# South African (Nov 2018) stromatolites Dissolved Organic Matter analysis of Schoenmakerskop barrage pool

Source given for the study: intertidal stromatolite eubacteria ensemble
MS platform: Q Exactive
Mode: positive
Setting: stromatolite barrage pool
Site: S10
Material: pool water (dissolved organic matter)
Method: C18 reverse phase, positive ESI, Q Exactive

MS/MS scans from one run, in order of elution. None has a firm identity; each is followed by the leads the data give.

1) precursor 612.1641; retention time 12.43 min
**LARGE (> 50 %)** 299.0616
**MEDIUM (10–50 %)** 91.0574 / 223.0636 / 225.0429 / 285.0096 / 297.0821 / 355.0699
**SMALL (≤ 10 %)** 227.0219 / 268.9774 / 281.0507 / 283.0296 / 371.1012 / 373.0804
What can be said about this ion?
Reads as siloxane background ion.

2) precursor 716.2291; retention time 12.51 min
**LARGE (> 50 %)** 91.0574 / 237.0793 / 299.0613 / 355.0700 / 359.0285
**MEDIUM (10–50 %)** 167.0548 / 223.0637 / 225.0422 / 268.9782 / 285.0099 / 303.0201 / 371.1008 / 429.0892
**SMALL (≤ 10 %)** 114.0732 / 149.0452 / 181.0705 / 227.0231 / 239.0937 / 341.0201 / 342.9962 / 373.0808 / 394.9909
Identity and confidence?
Reads as siloxane background ion.

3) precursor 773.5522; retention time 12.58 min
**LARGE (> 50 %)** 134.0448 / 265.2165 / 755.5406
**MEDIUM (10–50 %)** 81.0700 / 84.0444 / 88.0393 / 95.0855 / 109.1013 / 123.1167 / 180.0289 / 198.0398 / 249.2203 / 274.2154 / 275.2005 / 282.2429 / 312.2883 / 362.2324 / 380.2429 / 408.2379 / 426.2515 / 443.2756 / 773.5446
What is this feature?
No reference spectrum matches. No confident formula. Mass differences fit H2O to 755.5406. By mass alone: 123.1167 C9H15+, 109.1013 C8H13+, 95.0855 C7H11+, 88.0393 C3H6NO2+, 84.0444 C4H6NO+, 81.0700 C6H9+.

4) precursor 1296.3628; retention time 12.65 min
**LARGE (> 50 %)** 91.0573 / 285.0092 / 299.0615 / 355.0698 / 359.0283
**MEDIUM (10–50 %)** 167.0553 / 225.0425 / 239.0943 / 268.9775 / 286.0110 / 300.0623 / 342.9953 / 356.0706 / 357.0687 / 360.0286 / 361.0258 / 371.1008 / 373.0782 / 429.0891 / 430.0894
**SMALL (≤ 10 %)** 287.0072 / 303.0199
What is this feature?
Reads as siloxane background ion.

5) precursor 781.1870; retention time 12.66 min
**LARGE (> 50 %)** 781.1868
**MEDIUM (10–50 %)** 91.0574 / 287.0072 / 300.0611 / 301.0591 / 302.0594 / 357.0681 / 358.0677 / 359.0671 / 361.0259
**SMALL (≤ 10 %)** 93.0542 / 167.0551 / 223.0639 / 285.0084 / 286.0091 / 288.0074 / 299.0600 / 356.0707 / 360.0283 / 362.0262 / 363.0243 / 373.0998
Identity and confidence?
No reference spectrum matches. No confident formula. By mass alone: 93.0542 C3H9O3+.

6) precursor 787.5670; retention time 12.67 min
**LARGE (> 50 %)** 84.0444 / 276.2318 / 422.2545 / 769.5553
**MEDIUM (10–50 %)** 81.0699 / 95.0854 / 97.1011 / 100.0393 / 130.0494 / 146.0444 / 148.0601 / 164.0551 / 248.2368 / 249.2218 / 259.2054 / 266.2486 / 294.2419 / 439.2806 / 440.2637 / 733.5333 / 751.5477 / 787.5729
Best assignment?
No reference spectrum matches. No confident formula. Mass differences fit H2O to 769.5553, 3 H2O to 733.5333. By mass alone: 148.0601 C5H10NO4+, 146.0444 C5H8NO4+, 130.0494 C5H8NO3+, 100.0393 C4H6NO2+, 97.1011 C7H13+, 95.0854 C7H11+, 84.0444 C4H6NO+, 81.0699 C6H9+.

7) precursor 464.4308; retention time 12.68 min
**LARGE (> 50 %)** 85.1012 [C6H13+] / 89.0597
**MEDIUM (10–50 %)** 97.1012 [C7H13+] / 117.0910 [C6H13O2+] / 133.0857 / 195.1224 [C8H19O5+] / 447.4033 [C26H55O5+]
**SMALL (≤ 10 %)** 75.0443 / 83.0856 [C6H11+] / 99.1168 [C7H15+] / 107.0703 [C4H11O3+] / 111.1168 [C8H15+] / 113.1323 [C8H17+] / 125.1323 [C9H17+] / 151.0964 [C6H15O4+] / 177.1119 / 197.2267 / 255.2684 [C17H35O+] / 313.3115 / 345.9742 / 447.3477 / 464.4243
Identity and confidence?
[M+NH4]+ of C26H54O5; a weak lead is 2-[2-[2-(2-octadecoxyethoxy)ethoxy]ethoxy]ethanol, CCCCCCCCCCCCCCCCCCOCCOCCOCCOCCO or something close to it.
Possible structures for C26H54O5 [M+NH4]+ (probability): 2-[2-[2-(2-octadecoxyethoxy)ethoxy]ethoxy]ethanol, CCCCCCCCCCCCCCCCCCOCCOCCOCCOCCO 68%; other 32%

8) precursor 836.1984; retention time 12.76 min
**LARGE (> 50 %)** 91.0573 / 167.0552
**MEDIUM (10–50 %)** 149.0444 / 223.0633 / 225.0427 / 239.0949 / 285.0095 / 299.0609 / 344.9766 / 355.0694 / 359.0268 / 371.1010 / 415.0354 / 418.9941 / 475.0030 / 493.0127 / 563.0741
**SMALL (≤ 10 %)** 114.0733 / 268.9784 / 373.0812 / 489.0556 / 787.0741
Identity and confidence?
Reads as siloxane background ion.
